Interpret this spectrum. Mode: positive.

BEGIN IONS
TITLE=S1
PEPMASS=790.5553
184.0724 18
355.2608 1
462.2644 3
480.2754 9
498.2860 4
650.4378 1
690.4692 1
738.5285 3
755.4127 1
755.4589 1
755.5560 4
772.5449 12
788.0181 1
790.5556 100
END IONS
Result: Ion formula probably C42H81NO10P+. Likely class: Glycerophospholipids. A better scan would help confirm this. Eluted at 220 s.
Annotated peaks: 790.5556: precursor; 772.5449: C42H79NO9P+ (loss of H2O); 738.5285: C38H77NO10P+ (loss of C4H4); 690.4692: C36H69NO9P+ (loss of C6H12O); 650.4378: C33H65NO9P+ (loss of C9H16O); 462.2644: C22H41NO7P+; 184.0724: C5H15NO4P+

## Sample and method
Organism: Mus musculus
Preparation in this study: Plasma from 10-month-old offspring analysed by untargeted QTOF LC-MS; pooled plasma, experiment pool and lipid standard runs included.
Study design: Mouse dams were fed control, Mediterranean or Western high-fat diets, with or without bisphenol A, before and during pregnancy and lactation. Offspring were weaned onto control diet and their plasma was profiled by untargeted LC-MS at 10 months. The study asks whether prenatal diet affects metabolic programming.
Run details: treatment: maternal Mediterranean diet plus BPA; material: plasma; time: 10 months
Dataset: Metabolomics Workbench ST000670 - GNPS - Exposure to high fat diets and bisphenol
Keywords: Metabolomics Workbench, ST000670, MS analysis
